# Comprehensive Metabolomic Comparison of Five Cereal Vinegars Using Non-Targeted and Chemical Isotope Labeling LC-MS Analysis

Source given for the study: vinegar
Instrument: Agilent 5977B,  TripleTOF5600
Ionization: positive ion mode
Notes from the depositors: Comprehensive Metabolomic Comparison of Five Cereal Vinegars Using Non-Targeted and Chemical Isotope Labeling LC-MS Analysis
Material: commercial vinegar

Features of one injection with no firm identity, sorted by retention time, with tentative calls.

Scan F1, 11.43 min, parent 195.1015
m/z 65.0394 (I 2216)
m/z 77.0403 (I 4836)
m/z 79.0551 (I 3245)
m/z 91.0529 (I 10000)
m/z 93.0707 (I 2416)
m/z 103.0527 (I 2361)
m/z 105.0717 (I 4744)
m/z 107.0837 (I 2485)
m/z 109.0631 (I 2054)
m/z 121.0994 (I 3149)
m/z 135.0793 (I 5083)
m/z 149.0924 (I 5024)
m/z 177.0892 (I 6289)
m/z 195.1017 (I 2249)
The ion is C11H15O3+. This scan alone may not settle the call.

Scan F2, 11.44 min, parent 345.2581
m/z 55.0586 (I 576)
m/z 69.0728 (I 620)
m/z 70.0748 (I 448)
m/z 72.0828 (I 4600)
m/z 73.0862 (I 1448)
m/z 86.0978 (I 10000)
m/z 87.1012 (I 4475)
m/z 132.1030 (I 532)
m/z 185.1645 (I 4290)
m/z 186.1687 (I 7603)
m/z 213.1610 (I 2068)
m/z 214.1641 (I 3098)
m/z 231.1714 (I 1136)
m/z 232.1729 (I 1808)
The ion is C17H34N3O4+. What was isolated is the M+1 isotope of that ion.

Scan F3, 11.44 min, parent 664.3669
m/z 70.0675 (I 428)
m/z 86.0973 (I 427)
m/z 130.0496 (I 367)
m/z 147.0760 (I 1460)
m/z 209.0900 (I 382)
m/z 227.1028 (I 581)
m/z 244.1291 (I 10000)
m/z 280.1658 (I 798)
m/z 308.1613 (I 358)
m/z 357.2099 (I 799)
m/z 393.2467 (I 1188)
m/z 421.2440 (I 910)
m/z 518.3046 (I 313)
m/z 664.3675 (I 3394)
C31H50N7O9+; most likely C31H49N7O9 as [M+H]+. No structure assigned.
Peak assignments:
86.0973 C5H12N+
147.0760 C5H11N2O3+
227.1028 C10H15N2O4+
244.1291 C10H18N3O4+
280.1658 C14H22N3O3+
664.3675 C31H50N7O9+ precursor

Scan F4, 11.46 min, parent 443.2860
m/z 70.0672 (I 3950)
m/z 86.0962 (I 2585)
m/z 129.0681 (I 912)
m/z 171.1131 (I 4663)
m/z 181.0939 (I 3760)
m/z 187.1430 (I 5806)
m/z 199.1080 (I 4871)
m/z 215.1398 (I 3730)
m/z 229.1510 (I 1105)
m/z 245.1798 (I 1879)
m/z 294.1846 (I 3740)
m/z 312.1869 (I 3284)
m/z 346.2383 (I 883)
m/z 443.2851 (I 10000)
C21H39N4O6+; most likely C21H38N4O6 as [M+H]+. No structure assigned. Class: Polypeptides.
Peak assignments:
86.0962 C5H12N+
171.1131 C8H15N2O2+
181.0939 C4H13N4O4+
199.1080 C9H15N2O3+
215.1398 C10H19N2O3+
245.1798 C16H23NO+•
443.2851 C21H39N4O6+ precursor

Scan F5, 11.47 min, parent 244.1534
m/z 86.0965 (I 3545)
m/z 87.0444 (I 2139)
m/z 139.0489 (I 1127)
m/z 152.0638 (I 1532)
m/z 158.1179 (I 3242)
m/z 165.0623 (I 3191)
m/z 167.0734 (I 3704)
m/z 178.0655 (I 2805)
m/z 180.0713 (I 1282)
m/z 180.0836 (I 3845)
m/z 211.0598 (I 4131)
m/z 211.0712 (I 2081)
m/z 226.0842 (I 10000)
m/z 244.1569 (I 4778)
Low-mass fragments fit 87.0444 C4H7O2+, 86.0965 C5H12N+. Possible markers: 86.0965 (leucine or isoleucine immonium).

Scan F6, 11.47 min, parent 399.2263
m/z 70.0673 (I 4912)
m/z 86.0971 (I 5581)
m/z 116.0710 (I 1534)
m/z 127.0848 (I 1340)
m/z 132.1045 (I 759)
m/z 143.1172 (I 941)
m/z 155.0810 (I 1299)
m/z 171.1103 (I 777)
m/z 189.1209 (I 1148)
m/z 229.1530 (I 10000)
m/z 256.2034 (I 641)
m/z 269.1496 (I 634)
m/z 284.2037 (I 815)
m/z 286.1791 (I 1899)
Low-mass fragments fit 116.0710 C5H10NO2+, 86.0971 C5H12N+. Possible markers: 86.0971 (leucine or isoleucine immonium).

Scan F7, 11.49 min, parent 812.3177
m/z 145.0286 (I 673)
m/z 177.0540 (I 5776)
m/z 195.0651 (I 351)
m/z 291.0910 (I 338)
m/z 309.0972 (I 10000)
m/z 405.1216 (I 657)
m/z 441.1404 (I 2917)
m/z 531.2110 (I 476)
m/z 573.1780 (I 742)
Ion formula probably C34H54NO21+.
Peak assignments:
145.0286 C9H5O2+
177.0540 C10H9O3+
309.0972 C15H17O7+
441.1404 C20H25O11+
531.2110 C24H35O13+

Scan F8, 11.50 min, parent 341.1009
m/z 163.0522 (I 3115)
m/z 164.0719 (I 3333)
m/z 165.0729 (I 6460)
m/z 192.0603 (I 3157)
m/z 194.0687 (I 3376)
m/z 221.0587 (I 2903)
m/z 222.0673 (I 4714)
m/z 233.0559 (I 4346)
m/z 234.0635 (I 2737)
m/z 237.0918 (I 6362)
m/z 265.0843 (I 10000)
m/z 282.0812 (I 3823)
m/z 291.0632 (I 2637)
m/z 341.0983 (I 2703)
No annotation.

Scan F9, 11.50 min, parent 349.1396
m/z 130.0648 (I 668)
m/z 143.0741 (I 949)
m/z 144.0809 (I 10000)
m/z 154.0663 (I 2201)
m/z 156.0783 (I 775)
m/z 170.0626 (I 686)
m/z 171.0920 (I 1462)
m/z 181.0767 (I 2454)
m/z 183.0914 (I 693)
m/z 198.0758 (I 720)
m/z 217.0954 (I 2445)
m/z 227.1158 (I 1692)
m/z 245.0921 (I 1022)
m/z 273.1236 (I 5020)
Candidate ion formulas, none certain: C17H21N2O6+ (score 0.62, explains 90%). The first would be C17H20N2O6 as [M+H]+. Assuming C17H21N2O6+: fragment formulas: 273.1236 C15H17N2O3+, 245.0921 C13H13N2O3+, 198.0758 C9H12NO4+, 183.0914 C12H11N2+, 181.0767 C12H9N2+, 171.0920 C11H11N2+, 154.0663 C11H8N+, 144.0809 C10H10N+, 130.0648 C9H8N+.

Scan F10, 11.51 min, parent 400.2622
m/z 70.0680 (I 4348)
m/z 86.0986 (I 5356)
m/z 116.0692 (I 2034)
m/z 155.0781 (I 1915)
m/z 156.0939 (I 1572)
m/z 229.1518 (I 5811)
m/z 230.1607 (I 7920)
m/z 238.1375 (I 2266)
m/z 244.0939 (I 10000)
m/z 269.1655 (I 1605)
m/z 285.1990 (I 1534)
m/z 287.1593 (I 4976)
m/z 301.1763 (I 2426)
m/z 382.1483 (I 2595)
Ion formula probably C19H35N4O5+. What was isolated is the M+1 isotope of that ion.

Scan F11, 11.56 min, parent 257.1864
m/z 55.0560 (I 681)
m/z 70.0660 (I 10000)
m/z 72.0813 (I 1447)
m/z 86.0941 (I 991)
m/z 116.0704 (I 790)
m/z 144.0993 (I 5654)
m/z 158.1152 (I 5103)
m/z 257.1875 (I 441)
C13H25N2O3+; most likely C13H24N2O3 as [M+H]+. No structure assigned. Class: Carboxylic acids and derivatives. This scan alone may not settle the call.
Peak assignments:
70.0660 C4H8N+
72.0813 C4H10N+
116.0704 C5H10NO2+
257.1875 C13H25N2O3+ precursor
Candidates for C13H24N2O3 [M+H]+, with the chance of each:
CCOC(=O)C1CCCN1C(=O)C(N)C(C)CC (41%)
none of these (59%)

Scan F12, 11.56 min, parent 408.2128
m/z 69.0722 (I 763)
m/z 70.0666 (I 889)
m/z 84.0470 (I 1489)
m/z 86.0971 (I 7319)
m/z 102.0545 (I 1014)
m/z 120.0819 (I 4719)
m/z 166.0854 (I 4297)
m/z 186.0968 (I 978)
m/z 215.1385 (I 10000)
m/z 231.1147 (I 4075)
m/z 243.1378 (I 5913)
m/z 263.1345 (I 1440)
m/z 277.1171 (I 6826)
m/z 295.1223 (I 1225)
[M+H]+ of C20H29N3O6; a weak lead is Ile-Glu-Phe, CCC(C)C(N)C(=O)NC(CCC(=O)O)C(=O)NC(Cc1ccccc1)C(=O)O or something close to it.
Peak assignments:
86.0971 C5H12N+
102.0545 C4H8NO2+
120.0819 C8H10N+
215.1385 C10H19N2O3+
231.1147 C13H15N2O2+
243.1378 C16H19O2+
277.1171 C14H17N2O4+
295.1223 C18H17NO3+•
Candidates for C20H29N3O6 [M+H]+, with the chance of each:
Ile-Glu-Phe, CCC(C)C(N)C(=O)NC(CCC(=O)O)C(=O)NC(Cc1ccccc1)C(=O)O (34%)
Leu-Glu-Phe, CC(C)CC(N)C(=O)NC(CCC(=O)O)C(=O)NC(Cc1ccccc1)C(=O)O (9%)
Glu-Ile-Phe, CCC(C)C(NC(=O)C(N)CCC(=O)O)C(=O)NC(Cc1ccccc1)C(=O)O (4%)
none of these (53%)

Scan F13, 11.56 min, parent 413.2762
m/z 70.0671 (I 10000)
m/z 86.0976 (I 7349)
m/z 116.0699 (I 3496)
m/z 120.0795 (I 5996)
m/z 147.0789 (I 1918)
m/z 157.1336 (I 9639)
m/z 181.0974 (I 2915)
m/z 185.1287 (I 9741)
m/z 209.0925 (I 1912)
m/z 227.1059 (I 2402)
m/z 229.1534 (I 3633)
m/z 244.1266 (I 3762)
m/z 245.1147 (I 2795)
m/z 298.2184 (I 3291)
C20H37N4O5+; most likely C20H36N4O5 as [M+H]+. No structure assigned.
Peak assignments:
86.0976 C5H12N+
147.0789 C8H9N3+•
157.1336 C8H17N2O+
181.0974 C9H13N2O2+
185.1287 C9H17N2O2+
209.0925 C10H13N2O3+
245.1147 C10H17N2O5+

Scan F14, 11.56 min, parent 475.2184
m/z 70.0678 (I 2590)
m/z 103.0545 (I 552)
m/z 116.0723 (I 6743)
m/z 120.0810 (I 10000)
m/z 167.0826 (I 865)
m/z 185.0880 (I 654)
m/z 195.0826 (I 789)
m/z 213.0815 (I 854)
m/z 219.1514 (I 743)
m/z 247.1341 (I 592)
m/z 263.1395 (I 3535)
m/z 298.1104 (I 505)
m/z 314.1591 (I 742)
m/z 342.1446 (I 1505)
C23H31N4O7+; most likely C23H30N4O7 as [M+H]+. No structure assigned.
Peak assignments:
103.0545 C8H7+
120.0810 C8H10N+
167.0826 C8H11N2O2+
247.1341 C15H19O3+
263.1395 C14H19N2O3+
342.1446 C18H20N3O4+
Candidates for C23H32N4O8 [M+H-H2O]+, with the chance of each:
CC(O)C(NC(=O)C(N)CCC(=O)O)C(=O)NC(Cc1ccccc1)C(=O)N1CCCC1C(=O)O (in silico) (13%)
none of these (87%)

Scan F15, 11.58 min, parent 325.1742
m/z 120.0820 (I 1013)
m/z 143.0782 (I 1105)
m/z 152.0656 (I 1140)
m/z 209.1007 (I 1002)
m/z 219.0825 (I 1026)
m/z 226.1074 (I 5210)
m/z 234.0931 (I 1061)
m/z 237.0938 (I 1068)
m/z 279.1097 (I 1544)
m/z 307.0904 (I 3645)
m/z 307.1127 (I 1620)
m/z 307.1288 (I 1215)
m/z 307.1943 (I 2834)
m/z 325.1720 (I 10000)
Low-mass fragments fit 120.0820 C8H10N+. Possible markers: 120.0820 (phenylalanine immonium).

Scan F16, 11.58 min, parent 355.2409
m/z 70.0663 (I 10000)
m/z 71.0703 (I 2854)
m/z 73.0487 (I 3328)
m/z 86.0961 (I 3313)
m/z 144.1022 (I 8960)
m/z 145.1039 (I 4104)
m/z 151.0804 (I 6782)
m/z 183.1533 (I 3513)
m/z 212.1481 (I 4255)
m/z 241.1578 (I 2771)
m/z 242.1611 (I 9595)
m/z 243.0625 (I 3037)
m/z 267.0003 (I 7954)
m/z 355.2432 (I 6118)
The ion is C18H32N3O4+. What was isolated is the M+1 isotope of that ion.

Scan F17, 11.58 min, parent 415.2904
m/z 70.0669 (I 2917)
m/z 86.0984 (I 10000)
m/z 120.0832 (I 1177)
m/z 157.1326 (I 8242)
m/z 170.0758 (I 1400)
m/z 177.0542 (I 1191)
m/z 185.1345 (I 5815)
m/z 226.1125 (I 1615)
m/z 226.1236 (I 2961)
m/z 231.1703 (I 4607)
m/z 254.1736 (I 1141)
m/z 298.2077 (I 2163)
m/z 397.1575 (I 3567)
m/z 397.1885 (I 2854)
Unknown.

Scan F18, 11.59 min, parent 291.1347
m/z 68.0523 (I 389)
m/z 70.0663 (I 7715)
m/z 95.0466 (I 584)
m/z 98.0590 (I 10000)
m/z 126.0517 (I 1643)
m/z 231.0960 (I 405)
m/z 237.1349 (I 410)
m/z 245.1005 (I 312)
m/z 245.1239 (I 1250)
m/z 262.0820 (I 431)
The ion is C15H19N2O4+. This scan alone may not settle the call.

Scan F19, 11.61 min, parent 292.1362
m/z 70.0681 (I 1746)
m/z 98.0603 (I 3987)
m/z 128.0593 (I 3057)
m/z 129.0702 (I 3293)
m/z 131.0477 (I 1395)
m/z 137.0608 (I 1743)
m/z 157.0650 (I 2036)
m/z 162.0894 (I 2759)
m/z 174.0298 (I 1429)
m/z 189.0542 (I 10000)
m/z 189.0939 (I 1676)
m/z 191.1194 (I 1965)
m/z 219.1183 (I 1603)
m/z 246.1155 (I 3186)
Ion formula probably C16H22NO2S+.

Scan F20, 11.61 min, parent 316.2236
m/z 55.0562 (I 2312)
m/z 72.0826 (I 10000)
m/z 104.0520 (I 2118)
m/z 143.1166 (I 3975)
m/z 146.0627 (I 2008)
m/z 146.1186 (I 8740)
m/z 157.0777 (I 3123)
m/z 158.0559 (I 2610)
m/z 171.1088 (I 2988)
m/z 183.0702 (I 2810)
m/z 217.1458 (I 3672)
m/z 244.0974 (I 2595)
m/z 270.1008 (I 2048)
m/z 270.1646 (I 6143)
Ion formula probably C15H30N3O4+. This scan alone may not settle the call. Much of the strong signal is not assigned to this ion.

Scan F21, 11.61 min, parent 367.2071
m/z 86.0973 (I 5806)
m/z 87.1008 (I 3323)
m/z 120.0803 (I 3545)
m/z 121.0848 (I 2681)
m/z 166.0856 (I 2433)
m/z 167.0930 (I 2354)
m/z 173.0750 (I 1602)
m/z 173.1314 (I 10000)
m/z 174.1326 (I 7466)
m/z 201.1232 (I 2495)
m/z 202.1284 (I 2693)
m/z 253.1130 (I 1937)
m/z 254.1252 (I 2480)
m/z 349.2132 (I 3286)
Low-mass fragments fit 86.0973 C5H12N+. Possible markers: 86.0973 (leucine or isoleucine immonium).

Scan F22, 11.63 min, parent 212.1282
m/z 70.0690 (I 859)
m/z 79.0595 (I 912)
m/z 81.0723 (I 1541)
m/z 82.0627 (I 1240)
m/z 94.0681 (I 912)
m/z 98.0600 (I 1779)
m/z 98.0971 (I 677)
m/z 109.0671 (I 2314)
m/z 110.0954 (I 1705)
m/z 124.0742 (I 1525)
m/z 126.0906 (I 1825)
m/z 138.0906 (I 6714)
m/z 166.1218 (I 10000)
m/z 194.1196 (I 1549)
C11H18NO3+; most likely C11H17NO3 as [M+H]+. No structure assigned.

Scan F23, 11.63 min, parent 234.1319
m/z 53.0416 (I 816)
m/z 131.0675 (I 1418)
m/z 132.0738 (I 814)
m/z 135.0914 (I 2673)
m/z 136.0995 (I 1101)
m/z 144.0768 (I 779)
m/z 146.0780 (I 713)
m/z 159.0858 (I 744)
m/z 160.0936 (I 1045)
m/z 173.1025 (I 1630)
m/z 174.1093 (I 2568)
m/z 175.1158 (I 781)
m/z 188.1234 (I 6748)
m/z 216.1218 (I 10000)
Losses from the precursor: H2O to 216.1218. Low-mass fragments fit 135.0914 C8H11N2+.

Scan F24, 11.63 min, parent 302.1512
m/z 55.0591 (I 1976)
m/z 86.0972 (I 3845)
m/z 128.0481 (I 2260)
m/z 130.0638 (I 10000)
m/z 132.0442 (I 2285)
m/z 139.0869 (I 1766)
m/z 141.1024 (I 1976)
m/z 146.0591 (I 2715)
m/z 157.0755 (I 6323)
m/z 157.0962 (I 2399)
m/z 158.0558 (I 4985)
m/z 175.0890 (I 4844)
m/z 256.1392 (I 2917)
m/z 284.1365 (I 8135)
[M+H]+ of C16H19N3O3; a weak lead is CC(C)C1NC(=O)C2CC3(O)c4ccccc4NC3N2C1=O or something close to it.
Peak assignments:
86.0972 C5H12N+
132.0442 C8H6NO+
139.0869 C7H11N2O+
141.1024 C7H13N2O+
157.0755 C10H9N2+
158.0558 C5H8N3O3+
Candidates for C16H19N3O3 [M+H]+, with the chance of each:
CC(C)C1NC(=O)C2CC3(O)c4ccccc4NC3N2C1=O (56%)
none of these (44%)

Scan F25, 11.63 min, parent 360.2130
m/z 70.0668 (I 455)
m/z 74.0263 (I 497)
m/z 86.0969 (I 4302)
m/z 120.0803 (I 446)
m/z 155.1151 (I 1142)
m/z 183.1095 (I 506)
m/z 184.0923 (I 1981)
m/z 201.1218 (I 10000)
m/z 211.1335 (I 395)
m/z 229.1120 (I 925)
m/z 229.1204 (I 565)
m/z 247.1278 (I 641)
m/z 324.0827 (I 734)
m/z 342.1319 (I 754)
The ion is C16H30N3O6+. This scan alone may not settle the call.

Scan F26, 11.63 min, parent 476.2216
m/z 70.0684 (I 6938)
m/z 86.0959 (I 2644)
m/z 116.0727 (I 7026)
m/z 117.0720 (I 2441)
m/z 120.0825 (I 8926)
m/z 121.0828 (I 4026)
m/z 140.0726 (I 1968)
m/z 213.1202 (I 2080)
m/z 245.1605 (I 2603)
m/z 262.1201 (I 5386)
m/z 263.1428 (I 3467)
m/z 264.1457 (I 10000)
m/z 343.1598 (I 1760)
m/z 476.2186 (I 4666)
The ion is C23H31N4O7+. What was isolated is the M+1 isotope of that ion.

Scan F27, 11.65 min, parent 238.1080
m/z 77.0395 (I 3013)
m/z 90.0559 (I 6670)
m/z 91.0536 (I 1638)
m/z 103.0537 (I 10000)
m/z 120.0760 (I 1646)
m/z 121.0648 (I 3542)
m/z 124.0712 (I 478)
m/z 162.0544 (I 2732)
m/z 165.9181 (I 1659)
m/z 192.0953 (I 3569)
Ion formula probably C12H16NO4+. This scan alone may not settle the call.
Peak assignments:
77.0395 C6H5+
90.0559 C3H8NO2+
91.0536 C7H7+
103.0537 C8H7+
121.0648 C8H9O+
162.0544 C9H8NO2+ (loss of C3H8O2)

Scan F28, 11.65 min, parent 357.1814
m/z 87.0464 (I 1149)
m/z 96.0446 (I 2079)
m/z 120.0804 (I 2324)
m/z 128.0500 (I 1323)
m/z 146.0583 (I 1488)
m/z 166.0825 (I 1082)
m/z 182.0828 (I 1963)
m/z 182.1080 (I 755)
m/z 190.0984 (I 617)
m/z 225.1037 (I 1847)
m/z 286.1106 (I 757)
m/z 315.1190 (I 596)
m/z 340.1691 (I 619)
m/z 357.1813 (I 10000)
C20H25N2O4+; most likely C20H24N2O4 as [M+H]+. No structure assigned. Class: Carboxylic acids and derivatives. This scan alone may not settle the call.
Peak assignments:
96.0446 C5H6NO+
120.0804 C8H10N+
128.0500 C9H6N+
182.0828 C9H12NO3+
190.0984 C12H14O2+•
225.1037 C14H13N2O+
357.1813 C20H25N2O4+ precursor

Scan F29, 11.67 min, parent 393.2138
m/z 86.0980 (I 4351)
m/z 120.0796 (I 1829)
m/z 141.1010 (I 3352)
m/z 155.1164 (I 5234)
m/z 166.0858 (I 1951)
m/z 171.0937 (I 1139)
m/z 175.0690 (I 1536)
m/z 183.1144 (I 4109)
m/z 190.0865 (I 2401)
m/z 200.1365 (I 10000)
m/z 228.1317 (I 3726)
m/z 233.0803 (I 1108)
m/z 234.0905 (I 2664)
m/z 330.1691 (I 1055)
Ion formula probably C19H29N4O5+. This scan alone may not settle the call.
